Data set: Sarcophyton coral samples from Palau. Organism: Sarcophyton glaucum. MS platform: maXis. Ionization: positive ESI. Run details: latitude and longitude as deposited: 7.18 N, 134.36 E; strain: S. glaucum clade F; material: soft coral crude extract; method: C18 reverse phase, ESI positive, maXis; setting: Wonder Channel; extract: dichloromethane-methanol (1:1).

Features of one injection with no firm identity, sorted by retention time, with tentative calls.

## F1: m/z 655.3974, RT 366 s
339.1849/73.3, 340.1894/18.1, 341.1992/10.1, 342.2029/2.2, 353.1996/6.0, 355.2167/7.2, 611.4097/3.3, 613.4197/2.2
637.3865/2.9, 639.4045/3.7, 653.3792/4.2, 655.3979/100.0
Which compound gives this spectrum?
Likely formula C40H56O6 ([M+Na]+, ion C40H56NaO6+).

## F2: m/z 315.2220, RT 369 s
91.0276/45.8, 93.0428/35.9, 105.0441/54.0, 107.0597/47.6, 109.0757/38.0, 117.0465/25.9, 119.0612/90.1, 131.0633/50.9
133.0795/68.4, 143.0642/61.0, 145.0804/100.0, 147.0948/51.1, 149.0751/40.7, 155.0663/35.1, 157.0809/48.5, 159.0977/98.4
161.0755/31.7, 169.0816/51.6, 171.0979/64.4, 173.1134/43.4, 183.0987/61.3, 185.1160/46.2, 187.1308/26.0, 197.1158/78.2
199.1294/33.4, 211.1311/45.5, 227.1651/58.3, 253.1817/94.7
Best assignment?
Fragments with one fitting formula: 109.0757 C6H9N2+, 105.0441 C6H5N2+. No formula scored well. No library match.

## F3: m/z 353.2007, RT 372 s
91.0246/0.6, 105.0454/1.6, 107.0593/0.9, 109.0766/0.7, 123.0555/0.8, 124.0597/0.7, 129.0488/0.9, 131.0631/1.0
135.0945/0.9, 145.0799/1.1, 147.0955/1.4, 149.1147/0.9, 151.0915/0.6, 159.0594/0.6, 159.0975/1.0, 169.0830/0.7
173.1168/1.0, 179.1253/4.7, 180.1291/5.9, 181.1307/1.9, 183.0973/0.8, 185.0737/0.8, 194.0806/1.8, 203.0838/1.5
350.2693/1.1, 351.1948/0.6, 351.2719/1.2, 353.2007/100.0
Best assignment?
Fragments with one fitting formula: 123.0555 C6H7N2O+, 109.0766 C6H9N2+. No formula scored well. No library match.

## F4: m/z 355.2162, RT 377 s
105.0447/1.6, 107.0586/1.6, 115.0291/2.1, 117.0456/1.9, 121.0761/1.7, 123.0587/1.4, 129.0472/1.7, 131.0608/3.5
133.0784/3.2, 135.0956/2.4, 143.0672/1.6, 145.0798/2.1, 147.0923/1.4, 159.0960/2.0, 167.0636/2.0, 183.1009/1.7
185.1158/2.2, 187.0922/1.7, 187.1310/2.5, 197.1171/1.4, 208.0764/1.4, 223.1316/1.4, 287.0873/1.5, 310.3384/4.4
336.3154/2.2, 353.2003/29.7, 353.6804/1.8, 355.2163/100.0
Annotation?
Fragments with one fitting formula: 131.0608 C8H7N2+, 121.0761 C7H9N2+, 105.0447 C6H5N2+. No formula scored well. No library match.

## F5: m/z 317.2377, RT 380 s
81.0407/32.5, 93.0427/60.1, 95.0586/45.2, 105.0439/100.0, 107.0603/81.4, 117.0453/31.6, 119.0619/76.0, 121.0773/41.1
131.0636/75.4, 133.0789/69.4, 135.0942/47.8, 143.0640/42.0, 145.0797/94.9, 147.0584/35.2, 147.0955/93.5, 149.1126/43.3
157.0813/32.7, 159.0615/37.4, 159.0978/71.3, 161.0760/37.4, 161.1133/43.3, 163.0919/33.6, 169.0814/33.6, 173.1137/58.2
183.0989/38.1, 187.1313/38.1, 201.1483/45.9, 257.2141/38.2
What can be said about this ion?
Fragments with one fitting formula: 117.0453 C7H5N2+, 107.0603 C6H7N2+. No formula scored well. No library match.

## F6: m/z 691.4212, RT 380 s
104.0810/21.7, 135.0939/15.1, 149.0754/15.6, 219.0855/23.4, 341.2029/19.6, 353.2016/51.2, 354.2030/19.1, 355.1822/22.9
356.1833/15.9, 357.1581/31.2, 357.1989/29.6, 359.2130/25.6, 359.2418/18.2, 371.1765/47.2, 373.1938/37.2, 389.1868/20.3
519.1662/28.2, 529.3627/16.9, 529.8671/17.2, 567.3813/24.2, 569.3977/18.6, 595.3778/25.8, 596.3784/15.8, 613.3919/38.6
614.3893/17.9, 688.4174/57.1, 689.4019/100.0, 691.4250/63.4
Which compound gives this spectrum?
No formula scored well. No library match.

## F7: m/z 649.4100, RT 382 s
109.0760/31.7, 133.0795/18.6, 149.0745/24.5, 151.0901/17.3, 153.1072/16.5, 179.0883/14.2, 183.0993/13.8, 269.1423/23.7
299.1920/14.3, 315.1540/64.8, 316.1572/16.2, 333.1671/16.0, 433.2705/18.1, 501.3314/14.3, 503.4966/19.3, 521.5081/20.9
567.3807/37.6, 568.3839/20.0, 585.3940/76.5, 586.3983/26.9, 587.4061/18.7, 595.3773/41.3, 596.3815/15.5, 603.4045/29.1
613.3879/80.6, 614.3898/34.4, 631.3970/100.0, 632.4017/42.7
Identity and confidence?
Ion formula probably C40H57O7+. A better scan would help confirm this.

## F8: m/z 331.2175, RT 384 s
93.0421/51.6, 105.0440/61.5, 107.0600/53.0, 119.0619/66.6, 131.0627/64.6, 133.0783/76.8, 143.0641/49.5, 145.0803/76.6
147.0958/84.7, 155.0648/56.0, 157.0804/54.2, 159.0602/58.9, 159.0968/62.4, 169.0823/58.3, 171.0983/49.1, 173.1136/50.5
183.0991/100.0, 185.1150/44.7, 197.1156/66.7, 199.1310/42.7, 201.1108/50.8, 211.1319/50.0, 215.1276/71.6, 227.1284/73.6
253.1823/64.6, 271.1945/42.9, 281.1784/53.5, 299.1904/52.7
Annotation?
Losses from the precursor: CH4O to 299.1904. Fragments with one fitting formula: 107.0600 C6H7N2+. No formula scored well. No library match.
